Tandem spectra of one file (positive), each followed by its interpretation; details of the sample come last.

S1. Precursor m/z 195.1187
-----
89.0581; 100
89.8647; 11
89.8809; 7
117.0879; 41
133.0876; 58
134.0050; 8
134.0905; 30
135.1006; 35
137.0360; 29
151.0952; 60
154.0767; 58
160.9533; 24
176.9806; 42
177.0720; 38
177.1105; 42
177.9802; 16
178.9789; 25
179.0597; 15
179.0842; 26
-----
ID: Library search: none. Formula: undetermined. Retention time: 52 s.

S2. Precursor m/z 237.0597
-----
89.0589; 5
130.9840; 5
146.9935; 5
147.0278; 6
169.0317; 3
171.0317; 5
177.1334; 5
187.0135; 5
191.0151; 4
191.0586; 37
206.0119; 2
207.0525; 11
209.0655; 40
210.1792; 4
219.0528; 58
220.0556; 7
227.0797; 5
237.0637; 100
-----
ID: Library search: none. Formula candidates: C9H9N4O4+ (score 0.21, explains 61%). Mass differences fit CO to 209.0655. Fragments with one fitting formula: 89.0589 C4H9O2+. Retention time: 55 s.

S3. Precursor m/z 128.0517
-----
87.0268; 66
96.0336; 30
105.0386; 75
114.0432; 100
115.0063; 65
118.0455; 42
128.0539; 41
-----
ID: Composition C6H10NS+; not identified further. Some main peaks are unassigned, so the spectrum may be mixed. Retention time: 56 s.

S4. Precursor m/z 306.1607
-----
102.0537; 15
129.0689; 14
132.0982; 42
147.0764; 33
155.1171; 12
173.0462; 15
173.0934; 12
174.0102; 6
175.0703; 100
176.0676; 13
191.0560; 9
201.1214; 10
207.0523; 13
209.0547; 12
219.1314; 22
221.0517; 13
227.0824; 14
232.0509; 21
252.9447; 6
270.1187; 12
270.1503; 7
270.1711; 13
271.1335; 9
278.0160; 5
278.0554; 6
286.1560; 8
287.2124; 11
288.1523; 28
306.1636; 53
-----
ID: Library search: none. Formula: undetermined. Mass differences fit H2O to 288.1523. Fragments with one fitting formula: 102.0537 C4H8NO2+. Retention time: 57 s.

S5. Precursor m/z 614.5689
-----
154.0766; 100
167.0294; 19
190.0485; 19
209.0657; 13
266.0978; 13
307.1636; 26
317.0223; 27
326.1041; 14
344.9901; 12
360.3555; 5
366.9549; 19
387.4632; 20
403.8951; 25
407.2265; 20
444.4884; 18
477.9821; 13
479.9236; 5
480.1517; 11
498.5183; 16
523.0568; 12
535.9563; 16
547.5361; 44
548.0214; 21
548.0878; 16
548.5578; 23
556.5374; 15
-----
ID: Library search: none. Formula candidates: C37H76NO5+ (score 0.22, explains 49%). Retention time: 62 s.

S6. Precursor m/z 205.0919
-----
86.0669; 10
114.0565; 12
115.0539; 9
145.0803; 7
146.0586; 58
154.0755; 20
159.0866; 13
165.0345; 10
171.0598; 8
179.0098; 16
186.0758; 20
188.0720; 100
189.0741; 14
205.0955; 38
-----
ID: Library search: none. Formula: undetermined. Mass differences fit CH2O2 to 159.0866. Retention time: 62 s.

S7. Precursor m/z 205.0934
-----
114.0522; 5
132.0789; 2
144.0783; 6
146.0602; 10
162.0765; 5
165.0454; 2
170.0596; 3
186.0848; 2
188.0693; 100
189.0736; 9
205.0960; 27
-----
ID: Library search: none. Formula candidates: C9H14N2NaO2+ (score 0.19, explains 70%); C9H12F3N2+ (score 0.19, explains 31%). Retention time: 65 s.

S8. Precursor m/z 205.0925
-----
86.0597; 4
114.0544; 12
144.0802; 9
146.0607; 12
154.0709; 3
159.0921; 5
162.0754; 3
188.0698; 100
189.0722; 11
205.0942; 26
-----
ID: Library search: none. Formula candidates: C9H12F3N2+ (score 0.36, explains 43%). Retention time: 66 s.

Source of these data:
Source: Homo sapiens
Acquired on: maXis
Material: facial skin swab
Method: C18 reverse phase, ESI positive, maXis
Extract: ethanol-water 1:1
Clinical group: healthy
Data set: Shiseido skin samples
